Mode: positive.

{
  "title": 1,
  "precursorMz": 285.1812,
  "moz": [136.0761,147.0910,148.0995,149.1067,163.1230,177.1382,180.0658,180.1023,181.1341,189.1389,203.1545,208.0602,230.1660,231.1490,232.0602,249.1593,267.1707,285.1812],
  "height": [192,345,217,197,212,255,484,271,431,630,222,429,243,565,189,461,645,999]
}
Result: Losses from the precursor: H2O to 267.1707, 2 H2O to 249.1593, 3 H2O to 231.1490. Formula candidates: C14H25N2O4+ (score 0.79, explains 76%). If right, neutral C14H24N2O4, [M+H]+. If C14H25N2O4+: peaks explained: 267.1707 C14H23N2O3+, 249.1593 C14H21N2O2+, 231.1490 C14H19N2O+, 203.1545 C13H19N2+, 189.1389 C12H17N2+, 181.1341 C10H17N2O+, 180.1023 C10H14NO2+, 177.1382 C11H17N2+, 163.1230 C10H15N2+, 149.1067 C9H13N2+, 147.0910 C9H11N2+, 136.0761 C8H10NO+. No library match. Retention time: 39 s.

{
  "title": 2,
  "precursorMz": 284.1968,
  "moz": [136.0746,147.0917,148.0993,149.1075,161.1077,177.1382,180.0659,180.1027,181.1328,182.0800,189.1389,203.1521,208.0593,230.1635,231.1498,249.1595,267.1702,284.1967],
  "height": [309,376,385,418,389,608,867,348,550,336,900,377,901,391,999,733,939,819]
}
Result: Ion C14H26N3O3+, likely [M+H]+ of C14H25N3O3; structure open. Class: Diazines. Retention time: 40 s.
Assigned peaks: 136.0746 C8H10NO+; 147.0917 C9H11N2+; 149.1075 C9H13N2+; 177.1382 C11H17N2+; 180.1027 C10H14NO2+; 181.1328 C10H17N2O+; 182.0800 C9H12NO3+; 189.1389 C12H17N2+; 203.1521 C13H19N2+; 230.1635 C14H20N3+; 231.1498 C14H19N2O+; 249.1595 C14H21N2O2+; 267.1702 C14H23N2O3+; 284.1967 precursor

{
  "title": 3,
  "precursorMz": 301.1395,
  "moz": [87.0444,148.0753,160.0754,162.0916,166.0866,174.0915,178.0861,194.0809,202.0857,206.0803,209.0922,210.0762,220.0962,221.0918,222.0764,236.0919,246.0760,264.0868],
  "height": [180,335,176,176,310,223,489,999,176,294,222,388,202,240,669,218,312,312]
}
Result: Composition C13H21N2O6+; not identified further. A better scan would help confirm this. Retention time: 40 s.
Assigned peaks: 87.0444 C4H7O2+; 148.0753 C9H10NO+; 160.0754 C10H10NO+; 162.0916 C10H12NO+; 166.0866 C9H12NO2+; 174.0915 C11H12NO+; 178.0861 C10H12NO2+; 194.0809 C10H12NO3+; 202.0857 C12H12NO2+; 206.0803 C11H12NO3+; 209.0922 C10H13N2O3+; 210.0762 C10H12NO4+; 220.0962 C12H14NO3+; 221.0918 C11H13N2O3+; 222.0764 C11H12NO4+; 236.0919 C12H14NO4+

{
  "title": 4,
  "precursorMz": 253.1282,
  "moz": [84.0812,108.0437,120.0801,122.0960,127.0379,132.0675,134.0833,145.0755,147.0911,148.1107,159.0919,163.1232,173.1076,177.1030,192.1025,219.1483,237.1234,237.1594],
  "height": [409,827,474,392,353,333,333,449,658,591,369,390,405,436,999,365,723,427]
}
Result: Ion C11H17N4O3+, likely [M+H]+ of C11H16N4O3; structure open. A better scan would help confirm this. Retention time: 41 s.
Assigned peaks: 84.0812 C5H10N+; 108.0437 C6H6NO+; 120.0801 C8H10N+; 122.0960 C8H12N+; 127.0379 C6H7O3+; 145.0755 C9H9N2+; 147.0911 C9H11N2+; 148.1107 C10H14N+; 159.0919 C10H11N2+; 163.1232 C10H15N2+; 177.1030 C10H13N2O+

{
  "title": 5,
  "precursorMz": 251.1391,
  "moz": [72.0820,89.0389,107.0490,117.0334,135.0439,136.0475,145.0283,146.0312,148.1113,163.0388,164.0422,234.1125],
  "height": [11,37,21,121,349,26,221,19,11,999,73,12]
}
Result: Likely Caffeoyl putrescin, NCCCCNC(=O)C=Cc1ccc(O)c(O)c1 (C13H18N2O3, [M+H]+). Class: Cinnamic acids and derivatives. Retention time: 45 s.
Candidates for C13H18N2O3 [M+H]+, with the chance of each: Caffeoyl putrescin, NCCCCNC(=O)C=Cc1ccc(O)c(O)c1: 88%; none of these: 12%
Assigned peaks: 117.0334 C8H5O+; 135.0439 C8H7O2+ (*C=Cc1ccc(O)c(O)c1); 163.0388 C9H7O3+ caffeoyl acylium

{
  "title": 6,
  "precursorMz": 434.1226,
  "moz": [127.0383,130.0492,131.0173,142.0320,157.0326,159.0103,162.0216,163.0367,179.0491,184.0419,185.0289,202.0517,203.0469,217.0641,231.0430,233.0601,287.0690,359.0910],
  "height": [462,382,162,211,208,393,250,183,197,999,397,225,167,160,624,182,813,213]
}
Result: Ion C16H24N3O9S+, likely [M+H]+ of C16H23N3O9S; structure open. Class: Carboxylic acids and derivatives. Retention time: 45 s.
Assigned peaks: 127.0383 C6H7O3+; 130.0492 C5H8NO3+; 142.0320 C6H8NOS+; 157.0326 C3H9O7+; 159.0103 C6H7O3S+; 162.0216 C5H8NO3S+; 184.0419 C8H10NO2S+; 185.0289 C4H9O8+; 202.0517 C8H12NO3S+; 287.0690 C11H15N2O5S+; 359.0910 C14H19N2O7S+

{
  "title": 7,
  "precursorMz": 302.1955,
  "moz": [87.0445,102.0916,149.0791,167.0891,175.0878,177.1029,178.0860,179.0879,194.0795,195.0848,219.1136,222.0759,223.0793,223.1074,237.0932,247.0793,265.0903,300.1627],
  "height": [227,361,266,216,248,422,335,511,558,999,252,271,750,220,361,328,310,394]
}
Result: Composition C15H28NO5+; not identified further. A better scan would help confirm this. Some main peaks are unassigned, so the spectrum may be mixed. Retention time: 49 s.

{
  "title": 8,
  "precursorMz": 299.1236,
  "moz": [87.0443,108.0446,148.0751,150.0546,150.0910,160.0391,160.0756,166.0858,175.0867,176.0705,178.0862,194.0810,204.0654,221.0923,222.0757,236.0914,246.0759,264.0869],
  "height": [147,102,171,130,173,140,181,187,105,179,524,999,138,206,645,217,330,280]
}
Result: Best ion formula, uncertain: C13H19N2O6+. Retention time: 49 s.
Assigned peaks: 87.0443 C4H7O2+; 108.0446 C6H6NO+; 148.0751 C9H10NO+; 150.0546 C8H8NO2+; 150.0910 C9H12NO+; 160.0391 C9H6NO2+; 160.0756 C10H10NO+; 166.0858 C9H12NO2+; 175.0867 C10H11N2O+; 176.0705 C10H10NO2+; 178.0862 C10H12NO2+; 194.0810 C10H12NO3+; 204.0654 C11H10NO3+; 221.0923 C11H13N2O3+; 222.0757 C11H12NO4+; 236.0914 C12H14NO4+; 246.0759 C13H12NO4+; 264.0869 C13H14NO5+

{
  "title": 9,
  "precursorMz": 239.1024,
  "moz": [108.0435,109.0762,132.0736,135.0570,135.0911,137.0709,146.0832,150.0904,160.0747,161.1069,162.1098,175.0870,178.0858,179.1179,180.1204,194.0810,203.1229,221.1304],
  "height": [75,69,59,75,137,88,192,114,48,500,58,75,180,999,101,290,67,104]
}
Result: Ion C11H15N2O4+, likely [M+H]+ of C11H14N2O4; structure open. Retention time: 50 s.
Assigned peaks: 108.0435 C6H6NO+; 109.0762 C6H9N2+; 135.0911 C8H11N2+; 137.0709 C7H9N2O+; 150.0904 C9H12NO+; 160.0747 C10H10NO+; 161.1069 C10H13N2+; 175.0870 C10H11N2O+; 178.0858 C10H12NO2+; 194.0810 C10H12NO3+

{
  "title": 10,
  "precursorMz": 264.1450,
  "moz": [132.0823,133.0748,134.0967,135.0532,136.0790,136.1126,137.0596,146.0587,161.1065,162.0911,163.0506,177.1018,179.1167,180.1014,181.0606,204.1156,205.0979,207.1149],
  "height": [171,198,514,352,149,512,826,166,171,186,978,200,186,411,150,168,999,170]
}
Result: No confident formula. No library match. Retention time: 58 s.

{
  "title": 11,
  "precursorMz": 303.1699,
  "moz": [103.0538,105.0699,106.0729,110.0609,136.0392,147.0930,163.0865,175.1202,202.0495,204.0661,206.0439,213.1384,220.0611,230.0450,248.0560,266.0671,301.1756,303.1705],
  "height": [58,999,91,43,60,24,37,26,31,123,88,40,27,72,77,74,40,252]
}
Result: Best ion formula, uncertain: C17H23N2O3+. Retention time: 60 s.
Assigned peaks: 103.0538 C8H7+; 105.0699 C8H9+; 110.0609 C6H8NO+; 136.0392 C7H6NO2+; 204.0661 C11H10NO3+; 213.1384 C14H17N2+; 303.1705 precursor

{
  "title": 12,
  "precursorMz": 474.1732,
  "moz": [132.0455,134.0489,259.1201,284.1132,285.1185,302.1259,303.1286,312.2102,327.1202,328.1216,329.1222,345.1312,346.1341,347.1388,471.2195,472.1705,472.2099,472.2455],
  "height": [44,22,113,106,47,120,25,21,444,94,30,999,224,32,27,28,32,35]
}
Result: Likely Folinic acid, Nc1nc(=O)c2c([nH]1)NCC(CNc1ccc(C(=O)NC(CCC(=O)O)C(=O)O)cc1)N2C=O (C20H23N7O7, [M+H]+). Class: Carboxylic acids and derivatives. Retention time: 62 s.
Candidates for C20H23N7O7 [M+H]+, with the chance of each: Folinic acid, Nc1nc(=O)c2c([nH]1)NCC(CNc1ccc(C(=O)NC(CCC(=O)O)C(=O)O)cc1)N2C=O: 74%; CN1C(=O)c2nc(N)nc(=O)n2CC1CNc1ccc(C(=O)NC(CCC(=O)O)C(=O)O)cc1: 5%; 10-Formyltetrahydrofolate, Nc1nc2c(c(=O)[nH]1)NC(CN(C=O)c1ccc(C(=O)NC(CCC(=O)O)C(=O)O)cc1)CN2: 3%; none of these: 18%

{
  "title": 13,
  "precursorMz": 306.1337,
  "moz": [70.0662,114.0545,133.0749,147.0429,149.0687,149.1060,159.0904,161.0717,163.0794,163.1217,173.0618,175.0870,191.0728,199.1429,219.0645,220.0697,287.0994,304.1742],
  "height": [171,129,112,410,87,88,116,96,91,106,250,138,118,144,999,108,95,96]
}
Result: Best ion formula, uncertain: C16H20NO5+. A better scan would help confirm this. Retention time: 69 s.
Assigned peaks: 70.0662 C4H8N+; 114.0545 C5H8NO2+; 147.0429 C9H7O2+; 219.0645 C12H11O4+

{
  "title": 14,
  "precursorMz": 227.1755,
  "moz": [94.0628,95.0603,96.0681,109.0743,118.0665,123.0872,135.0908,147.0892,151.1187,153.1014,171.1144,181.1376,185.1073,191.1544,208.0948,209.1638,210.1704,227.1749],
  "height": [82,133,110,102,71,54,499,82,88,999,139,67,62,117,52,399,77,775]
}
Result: Losses from the precursor: H2O to 209.1638, 2 H2O to 191.1544. Formula candidates: C12H23N2O2+ (score 0.82, explains 46%). If C12H23N2O2+: main product ions: 209.1638 C12H21N2O+, 191.1544 C12H19N2+, 153.1014 C8H13N2O+, 109.0743 C6H9N2+, 95.0603 C5H7N2+. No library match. Retention time: 69 s.

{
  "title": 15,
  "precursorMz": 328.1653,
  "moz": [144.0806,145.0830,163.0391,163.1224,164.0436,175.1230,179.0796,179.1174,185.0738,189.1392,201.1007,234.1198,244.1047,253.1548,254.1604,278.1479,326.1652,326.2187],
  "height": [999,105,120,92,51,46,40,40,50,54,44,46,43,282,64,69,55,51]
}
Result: Best ion formula, uncertain: C18H22N3O3+. A better scan would help confirm this. Retention time: 70 s.
Assigned peaks: 144.0806 C10H10N+; 163.0391 C9H7O3+; 163.1224 C10H15N2+; 175.1230 C11H15N2+; 179.1174 C10H15N2O+; 189.1392 C12H17N2+; 201.1007 C12H13N2O+; 278.1479 C14H20N3O3+

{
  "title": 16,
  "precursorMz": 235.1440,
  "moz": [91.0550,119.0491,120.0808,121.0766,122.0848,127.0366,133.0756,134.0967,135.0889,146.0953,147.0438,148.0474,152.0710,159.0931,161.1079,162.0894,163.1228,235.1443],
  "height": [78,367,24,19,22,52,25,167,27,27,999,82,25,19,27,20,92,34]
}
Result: Tentatively Coumaroyl putrescin, NCCCCNC(=O)C=Cc1ccc(O)cc1 (C13H18N2O2, [M+H]+). Class: Cinnamic acids and derivatives. Retention time: 70 s.
Candidates for C13H18N2O2 [M+H]+, with the chance of each: Coumaroyl putrescin, NCCCCNC(=O)C=Cc1ccc(O)cc1: 55%; none of these: 45%
Assigned peaks: 91.0550 C7H7+; 119.0491 C8H7O+; 134.0967 C9H12N+; 147.0438 C9H7O2+; 163.1228 C10H15N2+; 235.1443 precursor

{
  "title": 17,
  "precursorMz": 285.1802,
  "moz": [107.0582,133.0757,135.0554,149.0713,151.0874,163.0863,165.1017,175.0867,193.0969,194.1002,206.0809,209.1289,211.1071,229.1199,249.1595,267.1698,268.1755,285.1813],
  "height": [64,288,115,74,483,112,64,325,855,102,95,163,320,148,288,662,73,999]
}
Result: Best ion formula, uncertain: C14H25N2O4+. Retention time: 71 s.
Assigned peaks: 133.0757 C8H9N2+; 135.0554 C7H7N2O+; 149.0713 C8H9N2O+; 151.0874 C8H11N2O+; 165.1017 C9H13N2O+; 209.1289 C11H17N2O2+; 211.1071 C10H15N2O3+; 249.1595 C14H21N2O2+; 267.1698 C14H23N2O3+; 285.1813 precursor

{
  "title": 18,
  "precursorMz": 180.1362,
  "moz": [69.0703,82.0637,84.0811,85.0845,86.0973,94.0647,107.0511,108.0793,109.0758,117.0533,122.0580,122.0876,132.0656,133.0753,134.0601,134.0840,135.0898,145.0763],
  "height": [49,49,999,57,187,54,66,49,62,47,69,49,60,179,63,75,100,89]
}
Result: Low-mass fragments fit 109.0758 C6H9N2+, 94.0647 C6H8N+, 86.0973 C5H12N+, 84.0811 C5H10N+. Often a marker: 86.0973 (leucine or isoleucine immonium), 84.0811 (lysine or pipecolate immonium); isomers are possible. Formula candidates: C11H18NO+ (score 0.33, explains 44%). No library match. Retention time: 74 s.

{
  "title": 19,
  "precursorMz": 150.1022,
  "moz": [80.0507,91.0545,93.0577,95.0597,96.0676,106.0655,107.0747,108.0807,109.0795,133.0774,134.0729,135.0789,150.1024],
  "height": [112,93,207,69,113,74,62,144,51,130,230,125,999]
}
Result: Ion C8H12N3+, likely [M+H]+ of C8H11N3; structure open. Retention time: 75 s.
Candidates for C8H11N3 [M+H]+, with the chance of each: 4-[(1Z)-buta-1,3-dienyl]-5-methyl-1H-imidazol-2-amine, C=CC=Cc1nc(N)[nH]c1C: 6%; 4-ethylidene-5-prop-2-enylidene-1H-imidazol-2-amine, C=CC=c1[nH]c(N)nc1=CC: 6%; none of these: 88%
Assigned peaks: 91.0545 C7H7+; 106.0655 C7H8N+; 108.0807 C7H10N+; 150.1024 precursor

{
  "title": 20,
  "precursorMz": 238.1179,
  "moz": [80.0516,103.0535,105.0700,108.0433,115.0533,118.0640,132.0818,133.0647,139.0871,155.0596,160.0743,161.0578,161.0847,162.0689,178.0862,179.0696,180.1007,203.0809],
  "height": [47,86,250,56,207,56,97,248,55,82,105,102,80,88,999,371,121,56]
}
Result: Low-mass fragments fit 139.0871 C7H11N2O+, 105.0700 C8H9+. Formula candidates: C11H16N3O3+ (score 0.39, explains 84%). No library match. Retention time: 79 s.

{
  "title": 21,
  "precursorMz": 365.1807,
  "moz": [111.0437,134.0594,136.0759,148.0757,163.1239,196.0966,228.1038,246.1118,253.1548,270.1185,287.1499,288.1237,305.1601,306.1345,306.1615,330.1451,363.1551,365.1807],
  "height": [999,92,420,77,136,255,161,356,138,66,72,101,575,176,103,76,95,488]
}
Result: Best ion formula, uncertain: C17H25N4O5+. Retention time: 79 s.
Assigned peaks: 111.0437 C6H7O2+; 134.0594 C8H8NO+; 136.0759 C8H10NO+; 148.0757 C9H10NO+; 196.0966 C10H14NO3+; 246.1118 C14H16NO3+; 253.1548 C13H21N2O3+; 287.1499 C15H19N4O2+; 288.1237 C16H18NO4+; 305.1601 C15H21N4O3+; 306.1345 C16H20NO5+; 330.1451 C17H20N3O4+; 365.1807 precursor

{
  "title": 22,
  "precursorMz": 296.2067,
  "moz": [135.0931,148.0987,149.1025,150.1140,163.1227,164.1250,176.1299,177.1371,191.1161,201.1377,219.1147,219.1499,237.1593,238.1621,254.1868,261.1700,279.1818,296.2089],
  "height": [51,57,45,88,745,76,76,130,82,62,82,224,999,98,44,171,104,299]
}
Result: Losses from the precursor: H2O + NH3 to 261.1700. No confident formula. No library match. Retention time: 83 s.

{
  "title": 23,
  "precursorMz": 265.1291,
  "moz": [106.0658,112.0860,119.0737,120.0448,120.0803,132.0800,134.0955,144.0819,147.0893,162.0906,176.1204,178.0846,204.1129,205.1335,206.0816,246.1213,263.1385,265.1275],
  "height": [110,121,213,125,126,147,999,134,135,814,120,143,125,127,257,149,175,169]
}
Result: Low-mass fragments fit 120.0803 C8H10N+, 106.0658 C7H8N+. Formula candidates: C12H17N4O3+ (score 0.17, explains 75%). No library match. Retention time: 85 s.

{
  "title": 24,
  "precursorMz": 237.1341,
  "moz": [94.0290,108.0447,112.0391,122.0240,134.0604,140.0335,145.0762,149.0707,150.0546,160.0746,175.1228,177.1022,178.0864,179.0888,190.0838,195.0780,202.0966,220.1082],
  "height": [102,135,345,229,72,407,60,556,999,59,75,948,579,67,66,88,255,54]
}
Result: Best ion formula, uncertain: C11H17N4O2+. The call may need more than this one scan. Retention time: 91 s.
Assigned peaks: 94.0290 C5H4NO+; 108.0447 C6H6NO+; 112.0391 C5H6NO2+; 122.0240 C6H4NO2+; 134.0604 C8H8NO+; 145.0762 C9H9N2+; 149.0707 C8H9N2O+; 150.0546 C8H8NO2+; 160.0746 C10H10NO+; 177.1022 C10H13N2O+; 178.0864 C10H12NO2+; 202.0966 C11H12N3O+; 220.1082 C11H14N3O2+

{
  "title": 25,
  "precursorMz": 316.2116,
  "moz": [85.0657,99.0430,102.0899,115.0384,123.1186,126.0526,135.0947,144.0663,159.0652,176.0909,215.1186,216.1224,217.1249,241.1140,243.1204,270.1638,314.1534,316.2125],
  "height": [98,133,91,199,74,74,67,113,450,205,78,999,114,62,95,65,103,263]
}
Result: Tentatively COC(=O)CCC(=O)OCCN1C(C)(C)CC(O)CC1(C)C (C16H29NO5, [M+H]+). Retention time: 91 s.
Candidates for C16H29NO5 [M+H]+, with the chance of each: COC(=O)CCC(=O)OCCN1C(C)(C)CC(O)CC1(C)C: 61%; C=C(CC(=O)OC)OOCCN1C(C)(C)CC(O)CC1(C)C: 6%; COC(=O)CCC(=O)OCCN1C(C)(C)CCC(O)C1(C)C: 3%; none of these: 30%
Assigned peaks: 85.0657 C5H9O+; 99.0430 C5H7O2+; 102.0899 C5H12NO+; 115.0384 C5H7O3+; 144.0663 C6H10NO3+; 159.0652 C7H11O4+; 176.0909 C7H14NO4+; 216.1224 C10H18NO4+; 243.1204 C12H19O5+; 316.2125 precursor

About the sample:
Species: Solanum tuberosum
Acquired on: maXis
Study design: Metabolite profiling of potato samples, probably covering several varieties or preparations with three replicates each. The runs include blanks and standard mixes.
Preparation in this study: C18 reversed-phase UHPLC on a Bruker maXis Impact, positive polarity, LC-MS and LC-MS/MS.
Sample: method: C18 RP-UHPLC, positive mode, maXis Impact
Data set: Food potato 2018
Tags: Food, potato
Accession: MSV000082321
